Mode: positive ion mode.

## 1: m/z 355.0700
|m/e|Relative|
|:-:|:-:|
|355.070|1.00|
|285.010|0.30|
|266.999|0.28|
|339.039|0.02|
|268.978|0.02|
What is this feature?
Likely siloxane background ion. RT = 6.5 min

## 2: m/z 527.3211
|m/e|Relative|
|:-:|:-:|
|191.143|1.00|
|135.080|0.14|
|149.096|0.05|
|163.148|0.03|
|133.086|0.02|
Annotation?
Small ions: 135.080 C9H11O+. Tentative formulas, best first: C28H47O9+, score 0.36. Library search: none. RT = 7.0 min

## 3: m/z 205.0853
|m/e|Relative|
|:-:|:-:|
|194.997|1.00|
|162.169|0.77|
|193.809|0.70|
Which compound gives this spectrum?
Tentative composition C12H13O3+. RT = 6.3 min

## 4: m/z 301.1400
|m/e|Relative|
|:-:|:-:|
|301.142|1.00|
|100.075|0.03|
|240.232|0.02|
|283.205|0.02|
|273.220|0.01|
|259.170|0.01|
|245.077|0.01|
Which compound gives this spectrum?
Ion formula C16H22NaO4+; adduct and structure open. Another ion of the same compound would help confirm this. RT = 7.0 min

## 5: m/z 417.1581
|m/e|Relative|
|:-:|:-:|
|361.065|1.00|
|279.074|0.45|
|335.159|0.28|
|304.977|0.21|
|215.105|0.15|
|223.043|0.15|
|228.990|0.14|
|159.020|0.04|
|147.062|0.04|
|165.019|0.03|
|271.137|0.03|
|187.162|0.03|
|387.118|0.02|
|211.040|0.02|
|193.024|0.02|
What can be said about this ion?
Tentative composition C19H31O6P2+. This scan alone may not settle the call. Much of the strong signal is not assigned to this ion. RT = 6.4 min

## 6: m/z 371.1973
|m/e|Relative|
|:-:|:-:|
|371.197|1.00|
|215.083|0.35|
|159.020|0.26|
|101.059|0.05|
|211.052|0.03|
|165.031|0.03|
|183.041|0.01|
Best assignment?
Likely metal adduct ion. RT = 6.6 min

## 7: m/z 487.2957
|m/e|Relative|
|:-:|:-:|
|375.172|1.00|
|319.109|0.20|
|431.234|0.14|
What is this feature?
[M+H]+ of C29H43O4P; best candidate, uncertain: CC(C)(C)c1cc2c(c(C(C)(C)C)c1)OP(=O)(O)Oc1c(cc(C(C)(C)C)cc1C(C)(C)C)C2. RT = 6.3 min.
Candidates for C29H43O4P [M+H]+, with the chance of each: CC(C)(C)c1cc2c(c(C(C)(C)C)c1)OP(=O)(O)Oc1c(cc(C(C)(C)C)cc1C(C)(C)C)C2 54% | CC(C)(C)c1ccc2c(C(C)(C)C)c1Cc1c(C(C)(C)C)ccc(c1C(C)(C)C)OP(=O)(O)O2 4% | COP1(=O)Oc2c(cc(C(C)(C)C)cc2C(C)(C)C)-c2cc(C(C)(C)C)cc(C(C)(C)C)c2O1 4% | CC(C)(C)c1cc2c(c(C(C)(C)C)c1)Cc1c(cc(C(C)(C)C)cc1C(C)(C)C)OP(=O)(O)O2 4% | not listed 34%
Assigned peaks: 319.109 C17H20O4P+ | 375.172 C21H28O4P+ | 431.234 C25H36O4P+

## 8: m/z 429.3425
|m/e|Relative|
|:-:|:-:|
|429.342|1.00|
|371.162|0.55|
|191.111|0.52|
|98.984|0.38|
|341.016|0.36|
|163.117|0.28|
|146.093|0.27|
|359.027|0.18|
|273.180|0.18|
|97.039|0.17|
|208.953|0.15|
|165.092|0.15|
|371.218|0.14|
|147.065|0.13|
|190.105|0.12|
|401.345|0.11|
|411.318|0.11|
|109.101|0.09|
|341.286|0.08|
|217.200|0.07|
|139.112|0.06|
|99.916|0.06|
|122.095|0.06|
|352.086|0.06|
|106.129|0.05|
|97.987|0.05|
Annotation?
Small ions: 147.065 C6H11O4+, 146.093 C5H12N3O2+, 139.112 C9H15O+, 109.101 C8H13+, 97.039 C4H5N2O+. No formula scored well. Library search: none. RT = 6.9 min

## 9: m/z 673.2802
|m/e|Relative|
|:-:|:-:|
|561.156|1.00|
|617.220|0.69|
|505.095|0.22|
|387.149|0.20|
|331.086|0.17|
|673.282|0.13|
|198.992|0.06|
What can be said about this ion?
Losses from the precursor: C4H8 to 617.220. Tentative formulas, best first: C33H46NaO13+, score 0.28. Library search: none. RT = 7.0 min

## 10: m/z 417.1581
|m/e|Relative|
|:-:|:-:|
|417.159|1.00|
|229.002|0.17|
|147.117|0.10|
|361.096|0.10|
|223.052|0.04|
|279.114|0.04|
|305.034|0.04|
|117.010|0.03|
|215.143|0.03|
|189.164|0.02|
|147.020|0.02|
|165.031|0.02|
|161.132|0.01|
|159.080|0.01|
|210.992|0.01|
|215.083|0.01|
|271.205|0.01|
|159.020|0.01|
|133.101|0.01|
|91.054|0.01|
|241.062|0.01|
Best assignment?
[M+H]+ of C19H30O6P2; best candidate, uncertain: CC(C)(C)c1ccc(OP2OCC3(COP(O)OC3)CO2)c(C(C)(C)C)c1. RT = 6.4 min.
Candidates for C19H30O6P2 [M+H]+, with the chance of each: CC(C)(C)c1ccc(OP2OCC3(COP(O)OC3)CO2)c(C(C)(C)C)c1 58% | not listed 42%
Assigned peaks: 147.020 C5H8O3P+ | 147.117 C11H15+ | 159.020 C6H8O3P+ | 159.080 C11H11O+ | 161.132 C12H17+ | 189.164 C14H21+ | 210.992 C5H9O5P2+ | 215.083 C10H16O3P+ | 215.143 C15H19O+ | 223.052 C11H12O3P+ | 229.002 C5H11O6P2+ | 279.114 C15H20O3P+ | 305.034 C11H15O6P2+ | 361.096 C15H23O6P2+ | 417.159 C19H31O6P2+ (precursor)

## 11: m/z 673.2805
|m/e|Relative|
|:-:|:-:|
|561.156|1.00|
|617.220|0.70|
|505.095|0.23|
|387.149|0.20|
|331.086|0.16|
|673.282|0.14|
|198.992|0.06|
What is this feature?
Losses from the precursor: C4H8 to 617.220. Tentative formulas, best first: C33H46NaO13+, score 0.57. The first would be C33H46O13 as [M+Na]+. Assuming C33H46NaO13+: main product ions: 617.220 C29H38NaO13+, 561.156 C25H30NaO13+, 505.095 C21H22NaO13+, 387.149 C14H27O12+, 331.086 C10H19O12+. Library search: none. RT = 6.5 min

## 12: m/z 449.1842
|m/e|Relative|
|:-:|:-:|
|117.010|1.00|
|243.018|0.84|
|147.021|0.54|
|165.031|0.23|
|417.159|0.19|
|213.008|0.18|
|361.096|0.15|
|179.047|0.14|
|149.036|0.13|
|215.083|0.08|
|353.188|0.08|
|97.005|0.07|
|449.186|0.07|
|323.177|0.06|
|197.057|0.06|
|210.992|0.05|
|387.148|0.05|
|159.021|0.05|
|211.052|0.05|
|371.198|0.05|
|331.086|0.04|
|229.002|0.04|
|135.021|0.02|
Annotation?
Tentative composition C20H35O7P2+. RT = 6.4 min.
Assigned peaks: 97.005 CH6O3P+ | 147.021 C5H8O3P+ | 149.036 C5H10O3P+ | 159.021 C6H8O3P+ | 165.031 C5H10O4P+ | 179.047 C6H12O4P+ | 210.992 C5H9O5P2+ | 211.052 C10H12O3P+ | 213.008 C5H11O5P2+ | 215.083 C10H16O3P+ | 243.018 C6H13O6P2+ | 323.177 C18H28O3P+ | 353.188 C19H30O4P+ | 361.096 C15H23O6P2+ | 387.148 C18H29O5P2+ | 417.159 C19H31O6P2+ | 449.186 C20H35O7P2+ (precursor)

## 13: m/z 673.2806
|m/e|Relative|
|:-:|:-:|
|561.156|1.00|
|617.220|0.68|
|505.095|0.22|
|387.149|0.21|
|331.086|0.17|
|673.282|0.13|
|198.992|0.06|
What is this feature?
Losses from the precursor: C4H8 to 617.220. Tentative formulas, best first: C33H46NaO13+, score 0.61. The first would be C33H46O13 as [M+Na]+. Assuming C33H46NaO13+: peaks explained: 617.220 C29H38NaO13+, 561.156 C25H30NaO13+, 505.095 C21H22NaO13+, 387.149 C14H27O12+, 331.086 C10H19O12+. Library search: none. RT = 6.7 min

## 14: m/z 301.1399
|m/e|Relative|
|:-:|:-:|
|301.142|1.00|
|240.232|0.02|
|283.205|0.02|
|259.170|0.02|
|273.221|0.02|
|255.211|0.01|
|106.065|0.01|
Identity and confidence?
Ion formula C16H22NaO4+; adduct and structure open. Another ion of the same compound would help confirm this. RT = 6.9 min

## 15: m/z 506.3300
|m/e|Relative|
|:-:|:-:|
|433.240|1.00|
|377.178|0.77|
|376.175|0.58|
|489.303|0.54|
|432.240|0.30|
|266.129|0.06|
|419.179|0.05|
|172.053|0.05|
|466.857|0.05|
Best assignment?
Tentative composition C29H47NO4P+. The selected precursor is its M+2 isotope peak. RT = 6.2 min

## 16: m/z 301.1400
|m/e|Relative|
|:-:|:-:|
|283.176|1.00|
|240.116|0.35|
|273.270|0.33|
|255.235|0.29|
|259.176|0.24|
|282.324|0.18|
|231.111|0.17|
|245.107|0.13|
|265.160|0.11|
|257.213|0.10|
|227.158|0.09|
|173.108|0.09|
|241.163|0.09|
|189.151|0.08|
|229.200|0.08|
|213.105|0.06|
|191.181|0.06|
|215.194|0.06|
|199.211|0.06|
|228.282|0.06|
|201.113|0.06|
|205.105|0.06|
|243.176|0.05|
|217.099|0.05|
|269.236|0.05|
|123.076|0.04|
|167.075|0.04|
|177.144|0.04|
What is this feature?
Tentative composition C16H22NaO4+. Another ion of the same compound would help confirm this. RT = 7.0 min

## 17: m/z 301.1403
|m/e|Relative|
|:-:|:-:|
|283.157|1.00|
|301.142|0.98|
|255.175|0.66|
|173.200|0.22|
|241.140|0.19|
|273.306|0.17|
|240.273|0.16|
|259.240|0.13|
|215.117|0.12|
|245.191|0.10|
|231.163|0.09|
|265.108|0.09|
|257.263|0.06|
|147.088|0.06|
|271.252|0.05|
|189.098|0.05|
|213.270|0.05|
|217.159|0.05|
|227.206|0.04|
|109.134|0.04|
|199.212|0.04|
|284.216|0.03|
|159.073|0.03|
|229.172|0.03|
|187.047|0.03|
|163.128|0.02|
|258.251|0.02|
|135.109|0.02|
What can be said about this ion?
Tentative composition C16H22NaO4+. Another ion of the same compound would help confirm this. RT = 6.7 min

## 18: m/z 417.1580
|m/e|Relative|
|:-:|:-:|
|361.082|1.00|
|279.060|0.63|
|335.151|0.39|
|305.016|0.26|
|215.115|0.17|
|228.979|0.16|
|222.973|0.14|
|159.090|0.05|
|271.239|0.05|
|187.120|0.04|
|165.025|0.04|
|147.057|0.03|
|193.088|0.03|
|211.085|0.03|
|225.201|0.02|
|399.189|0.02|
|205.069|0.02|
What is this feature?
Tentative composition C19H31O6P2+. This scan alone may not settle the call. Much of the strong signal is not assigned to this ion. RT = 6.6 min

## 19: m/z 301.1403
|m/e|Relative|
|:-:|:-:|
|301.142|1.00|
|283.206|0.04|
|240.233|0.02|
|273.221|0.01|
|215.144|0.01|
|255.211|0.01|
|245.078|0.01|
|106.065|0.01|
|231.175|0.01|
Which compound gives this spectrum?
Losses from the precursor: C4H8 to 245.078. Small ions: 106.065 C7H8N+. No formula scored well. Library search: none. RT = 6.6 min

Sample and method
Organism or sample type: Homo sapiens
Mass spectrometer: LTQ Velos ETD
Preparation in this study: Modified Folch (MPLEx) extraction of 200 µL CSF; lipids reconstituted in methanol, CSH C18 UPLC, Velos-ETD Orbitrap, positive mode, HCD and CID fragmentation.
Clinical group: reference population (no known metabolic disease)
Material: cerebrospinal fluid
Method: lipidomics LC-MS/MS positive mode
Title: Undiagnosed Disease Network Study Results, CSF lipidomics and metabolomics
